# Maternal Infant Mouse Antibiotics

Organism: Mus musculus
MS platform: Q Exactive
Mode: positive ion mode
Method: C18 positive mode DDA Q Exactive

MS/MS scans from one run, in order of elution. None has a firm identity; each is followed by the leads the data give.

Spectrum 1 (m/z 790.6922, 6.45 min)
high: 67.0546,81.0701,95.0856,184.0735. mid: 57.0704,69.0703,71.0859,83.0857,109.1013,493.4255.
By mass alone: 109.1013 C8H13+, 95.0856 C7H11+, 83.0857 C6H11+, 81.0701 C6H9+, 71.0859 C5H11+, 69.0703 C5H9+, 67.0546 C5H7+, 57.0704 C4H9+.

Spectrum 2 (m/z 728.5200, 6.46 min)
high: 86.0966 [C5H12N+],146.9819 [C2H5NaO4P+]. mid: 57.0704 [C4H9+],71.0859 [C5H11+],81.0701 [C6H9+],95.0856 [C7H11+],184.0735. low: 69.0703 [C5H9+],85.1014 [C6H13+],109.1013 [C8H13+].
Tentative composition C38H76NNaO8P+. Estimated probability 0.57.

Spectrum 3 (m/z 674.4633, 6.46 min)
high: 267.1230 [C14H19O5+],323.1857 [C18H27O5+]. mid: 107.0493 [C7H7O+ hydroxybenzyl],149.0600 [C9H9O2+],163.1120 [C11H15O+],219.1746 [C15H23O+ (piece *Cc1cc(C(C)(C)C)c(O)c(C(C)(C)C)c1)]. low: 83.0494 [C5H7O+],268.1265,324.1892,415.1755.
Likely CC(C)(C)c1cc(CCC(=O)OCC(CO)(CO)COC(=O)CCc2cc(C(C)(C)C)c(O)c(C(C)(C)C)c2)cc(C(C)(C)C)c1O (C39H60O8, [M+NH4]+). Class: Benzene and substituted derivatives. Estimated probability 0.75.
Ranked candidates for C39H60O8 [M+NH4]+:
- CC(C)(C)c1cc(CCC(=O)OCC(CO)(CO)COC(=O)CCc2cc(C(C)(C)C)c(O)c(C(C)(C)C)c2)cc(C(C)(C)C)c1O, p=75%
- none of these, p=25%

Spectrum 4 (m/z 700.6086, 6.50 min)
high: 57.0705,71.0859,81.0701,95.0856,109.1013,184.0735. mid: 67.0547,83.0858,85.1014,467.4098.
By mass alone: 109.1013 C8H13+, 95.0856 C7H11+, 85.1014 C6H13+, 83.0858 C6H11+, 81.0701 C6H9+, 71.0859 C5H11+, 67.0547 C5H7+, 57.0705 C4H9+.

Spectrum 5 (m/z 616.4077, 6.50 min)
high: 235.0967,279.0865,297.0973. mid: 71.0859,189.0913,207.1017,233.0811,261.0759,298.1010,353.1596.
By mass alone: 71.0859 C5H11+.

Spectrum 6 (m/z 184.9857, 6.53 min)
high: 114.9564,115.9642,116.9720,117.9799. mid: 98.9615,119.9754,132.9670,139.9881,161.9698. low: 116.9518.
Reads as inorganic or metal-containing ion. Estimated probability 0.80.

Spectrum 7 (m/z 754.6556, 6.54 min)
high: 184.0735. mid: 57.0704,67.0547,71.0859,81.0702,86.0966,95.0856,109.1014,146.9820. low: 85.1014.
By mass alone: 109.1014 C8H13+, 95.0856 C7H11+, 86.0966 C5H12N+, 85.1014 C6H13+, 81.0702 C6H9+, 71.0859 C5H11+, 67.0547 C5H7+, 57.0704 C4H9+.

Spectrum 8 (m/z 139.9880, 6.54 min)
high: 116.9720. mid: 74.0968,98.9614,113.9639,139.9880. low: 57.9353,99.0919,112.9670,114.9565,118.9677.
Reads as inorganic or metal-containing ion. Estimated probability 0.80.

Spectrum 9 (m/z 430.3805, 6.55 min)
high: 165.0913. mid: 164.0834,167.0704,430.3807. low: 57.0704,119.0858,136.0885,166.0943,205.1226,309.2791.
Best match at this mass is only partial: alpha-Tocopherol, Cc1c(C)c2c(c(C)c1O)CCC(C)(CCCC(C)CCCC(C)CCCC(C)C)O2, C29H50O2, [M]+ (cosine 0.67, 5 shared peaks). By mass alone: 165.0913 C10H13O2+, 119.0858 C9H11+.

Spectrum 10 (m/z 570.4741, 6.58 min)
high: 57.0704 [C4H9+],71.0495 [C4H7O+],71.0859 [C5H11+],81.0701 [C6H9+],95.0857 [C7H11+],271.1906 [C15H27O4+],299.2220 [C17H31O4+],381.3004 [C23H41O4+]. mid: 85.1013 [C6H13+],251.0917.
Tentative composition C33H64NO6+. Estimated probability 0.59.

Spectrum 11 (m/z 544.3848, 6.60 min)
high: 225.0760 [C11H13O5+]. mid: 179.0704 [C10H11O3+],207.0654 [C11H11O4+]. low: 57.0704 [C4H9+],71.0859 [C5H11+],133.0650 [C9H9O+],151.0756 [C9H11O2+],161.0599 [C10H9O2+],197.0810 [C10H13O4+],226.0794.
Ion C29H54NO8+, likely [M+NH4]+ of C29H50O8; structure open. This scan alone may not settle the call. Estimated probability 0.81.

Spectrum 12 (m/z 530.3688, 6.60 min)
high: 119.0857 [C9H11+],213.0759 [C10H13O5+]. mid: 133.0650 [C9H9O+],163.0756 [C10H11O2+],181.0497 [C9H9O4+],193.0498 [C10H9O4+],207.0655 [C11H11O4+],209.0810 [C11H13O4+],211.0603 [C10H11O5+],253.0709 [C12H13O6+].
Tentative composition C28H52NO8+. Estimated probability 0.54.

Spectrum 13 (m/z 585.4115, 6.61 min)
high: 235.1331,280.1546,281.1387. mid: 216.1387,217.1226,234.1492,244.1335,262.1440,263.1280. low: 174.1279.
Tentative formulas, best first: C31H57N2O8+ (92% of fragment height). If C31H57N2O8+: fragment formulas: 281.1387 C15H21O5+, 280.1546 C15H22NO4+, 263.1280 C15H19O4+, 262.1440 C15H20NO3+, 244.1335 C15H18NO2+, 235.1331 C14H19O3+, 234.1492 C14H20NO2+, 217.1226 C14H17O2+, 216.1387 C14H18NO+, 174.1279 C12H16N+.

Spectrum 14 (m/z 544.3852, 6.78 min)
high: 225.0760 [C11H13O5+]. mid: 161.0599 [C10H9O2+],179.0704 [C10H11O3+],185.0810 [C9H13O4+],207.0654 [C11H11O4+]. low: 133.0650 [C9H9O+],183.0654 [C9H11O4+],197.0809 [C10H13O4+],226.0793,281.1386 [C15H21O5+].
Ion C29H54NO8+, likely [M+NH4]+ of C29H50O8; structure open. This scan alone may not settle the call. Estimated probability 0.88.

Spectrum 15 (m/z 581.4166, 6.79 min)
high: 57.0704 [C4H9+],223.1444 [C12H19N2O2+]. mid: 104.1072 [C5H14NO+],184.0734 [C9H12O4+•],269.1500 [C13H21N2O4+],325.2122 [C17H29N2O4+],335.1978 [C18H27N2O4+],335.2697 [C20H35N2O2+],409.2704 [C22H37N2O5+],521.3953 [C30H53N2O5+].
Tentative composition C32H57N2O7+. Estimated probability 0.55.

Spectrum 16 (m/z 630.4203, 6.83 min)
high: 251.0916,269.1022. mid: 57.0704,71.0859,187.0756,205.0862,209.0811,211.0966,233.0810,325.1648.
By mass alone: 71.0859 C5H11+, 57.0704 C4H9+.

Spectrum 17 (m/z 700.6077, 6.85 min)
high: 57.0704 [C4H9+],71.0859 [C5H11+],81.0701 [C6H9+],95.0856 [C7H11+]. mid: 67.0546 [C5H7+],83.0858 [C6H11+],85.1014 [C6H13+],109.1013 [C8H13+],467.4097 [C29H55O4+],495.4414 [C31H59O4+].
Tentative composition C41H82NO7+.

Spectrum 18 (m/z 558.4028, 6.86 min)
high: 197.0810 [C10H13O4+]. mid: 151.0756 [C9H11O2+],179.0705 [C10H11O3+],239.0917 [C12H15O5+]. low: 57.0705 [C4H9+],71.0859 [C5H11+],133.0650 [C9H9O+],169.0860 [C9H13O3+],198.0844,257.1024 [C12H17O6+].
Ion C30H56NO8+, likely [M+NH4]+ of C30H52O8; structure open. Estimated probability 0.85.

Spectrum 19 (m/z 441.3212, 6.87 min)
high: 109.0649 [C7H9O+],181.0497 [C9H9O4+]. low: 57.0704 [C4H9+],71.0858 [C5H11+],81.0701 [C6H9+],137.0599 [C8H9O2+],153.0549 [C8H9O3+],182.0531,199.0602 [C9H11O5+],255.1229 [C13H19O5+].
Tentative composition C25H45O6+. Estimated probability 0.59.
Ranked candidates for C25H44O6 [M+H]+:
- 3,4-bis(2-ethylhexoxycarbonyl)cyclohexane-1-carboxylic acid, CCCCC(CC)COC(=O)C1CCC(C(=O)O)CC1C(=O)OCC(CC)CCCC, p=9%
- 3,5-bis(2-ethylhexoxycarbonyl)cyclohexane-1-carboxylic acid, CCCCC(CC)COC(=O)C1CC(C(=O)O)CC(C(=O)OCC(CC)CCCC)C1, p=5%
- 2,5-bis(2-ethylhexoxycarbonyl)cyclohexane-1-carboxylic acid, CCCCC(CC)COC(=O)C1CCC(C(=O)OCC(CC)CCCC)C(C(=O)O)C1, p=5%
- CC(C)CCCCCOC(=O)C1CCC(C(=O)O)CC1C(=O)OCCCCCC(C)C, p=4%
- 3,4-bis(octoxycarbonyl)cyclohexane-1-carboxylic acid, CCCCCCCCOC(=O)C1CCC(C(=O)O)CC1C(=O)OCCCCCCCC, p=3%
- none of these, p=74%

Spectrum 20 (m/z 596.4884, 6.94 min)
high: 299.2220 [C17H31O4+]. mid: 57.0704 [C4H9+],67.0547 [C5H7+],71.0495 [C4H7O+],71.0859 [C5H11+],81.0701 [C6H9+],95.0856 [C7H11+],155.1432 [C10H19O+],300.2254,407.3161 [C25H43O4+].
Tentative composition C35H66NO6+.

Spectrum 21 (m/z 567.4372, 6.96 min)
high: 248.1284 [C14H18NO3+],266.1389 [C14H20NO4+]. mid: 202.1228 [C13H16NO+],220.1335 [C13H18NO2+],267.1423. low: 71.0859 [C5H11+],174.1279 [C12H16N+],175.1119 [C12H15O+],230.1179 [C14H16NO2+],249.1318.
Tentative composition C32H59N2O6+. Estimated probability 0.66.

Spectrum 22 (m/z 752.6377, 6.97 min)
high: 57.0704 [C4H9+],71.0859 [C5H11+],81.0701 [C6H9+],95.0857 [C7H11+],109.1014 [C8H13+]. mid: 67.0546 [C5H7+],69.0703 [C5H9+],83.0858 [C6H11+],123.1170 [C9H15+],253.0708 [C12H13O6+].
Tentative composition C45H86NO7+.

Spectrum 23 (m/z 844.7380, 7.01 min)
high: 67.0547 [C5H7+],81.0702 [C6H9+],95.0856 [C7H11+]. mid: 57.0704 [C4H9+],69.0703 [C5H9+],71.0859 [C5H11+],79.0545 [C6H7+],93.0701 [C7H9+],109.1014 [C8H13+],121.1014 [C9H13+].
Ion C53H98NO6+, likely [M+NH4]+ of C53H94O6; structure open. Estimated probability 0.88.

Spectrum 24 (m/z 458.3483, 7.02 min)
high: 139.0392 [C7H7O3+]. mid: 109.0649 [C7H9O+],157.0497 [C7H9O4+],181.0497 [C9H9O4+]. low: 57.0704 [C4H9+],71.0859 [C5H11+],111.0442 [C6H7O2+],140.0425,153.0547 [C8H9O3+],255.1230.
Ion formula C25H48NO6+; adduct and structure open. This scan alone may not settle the call. Estimated probability 0.90.

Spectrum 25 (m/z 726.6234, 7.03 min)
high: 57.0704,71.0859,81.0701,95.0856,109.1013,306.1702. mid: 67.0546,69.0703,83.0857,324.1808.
Tentative formulas, best first: C43H84NO7+ (100% of fragment height). By mass alone: 109.1013 C8H13+, 95.0856 C7H11+, 83.0857 C6H11+, 81.0701 C6H9+, 71.0859 C5H11+, 69.0703 C5H9+, 67.0546 C5H7+, 57.0704 C4H9+.

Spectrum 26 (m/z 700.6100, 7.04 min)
high: 57.0704 [C4H9+],71.0859 [C5H11+],81.0701 [C6H9+],85.1014 [C6H13+],95.0856 [C7H11+],109.1013 [C8H13+]. mid: 67.0546 [C5H7+],69.0703 [C5H9+],83.0858 [C6H11+],467.4102 [C29H55O4+].
Tentative composition C41H82NO7+. Estimated probability 0.72.

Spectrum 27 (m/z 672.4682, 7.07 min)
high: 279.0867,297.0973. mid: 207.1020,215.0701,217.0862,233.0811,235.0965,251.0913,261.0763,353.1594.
Unknown.

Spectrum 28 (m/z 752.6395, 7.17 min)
high: 81.0701 [C6H9+],95.0857 [C7H11+]. mid: 57.0704 [C4H9+],67.0547 [C5H7+],69.0703 [C5H9+],71.0859 [C5H11+],83.0857 [C6H11+],85.1014 [C6H13+],109.1013 [C8H13+],121.1014 [C9H13+].
Tentative composition C45H86NO7+.

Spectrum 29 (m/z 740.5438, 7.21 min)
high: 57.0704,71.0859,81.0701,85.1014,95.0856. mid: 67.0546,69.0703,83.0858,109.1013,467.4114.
By mass alone: 109.1013 C8H13+, 95.0856 C7H11+, 85.1014 C6H13+, 83.0858 C6H11+, 81.0701 C6H9+, 71.0859 C5H11+, 69.0703 C5H9+, 67.0546 C5H7+, 57.0704 C4H9+.

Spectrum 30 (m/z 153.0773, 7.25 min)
high: 112.0507 [C4H6N3O+],112.0871. mid: 70.0404,72.0447 [C3H6NO+],85.0399 [C3H5N2O+],110.0715 [C5H8N3+],111.0667 [C4H7N4+],111.0793,111.0919,136.0871.
Tentative composition C6H9N4O+. Estimated probability 0.85.

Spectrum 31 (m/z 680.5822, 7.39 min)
high: 57.0704 [C4H9+],71.0859 [C5H11+],81.0702 [C6H9+],95.0857 [C7H11+],383.3158 [C23H43O4+]. mid: 67.0547 [C5H7+],109.1014 [C8H13+],181.0498 [C9H9O4+],381.3003 [C23H41O4+],493.4258 [C31H57O4+].
Ion C41H78NO6+, likely [M+NH4]+ of C41H74O6; structure open. Class: Glycerolipids. Estimated probability 0.92.

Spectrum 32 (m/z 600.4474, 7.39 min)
high: 225.0761 [C11H13O5+]. mid: 179.0706 [C10H11O3+],207.0654 [C11H11O4+],281.1387 [C15H21O5+],383.3163 [C23H43O4+]. low: 57.0704 [C4H9+],71.0860 [C5H11+],133.0649 [C9H9O+],226.0794,411.3473 [C25H47O4+].
Ion C33H62NO8+, likely [M+NH4]+ of C33H58O8; structure open. Estimated probability 0.78.

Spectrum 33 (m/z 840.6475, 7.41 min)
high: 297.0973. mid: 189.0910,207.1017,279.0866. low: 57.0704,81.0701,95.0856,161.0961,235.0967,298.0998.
By mass alone: 95.0856 C7H11+, 81.0701 C6H9+, 57.0704 C4H9+.

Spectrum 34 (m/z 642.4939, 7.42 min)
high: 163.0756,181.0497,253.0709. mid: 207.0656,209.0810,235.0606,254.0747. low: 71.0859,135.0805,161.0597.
By mass alone: 135.0805 C9H11O+, 71.0859 C5H11+.
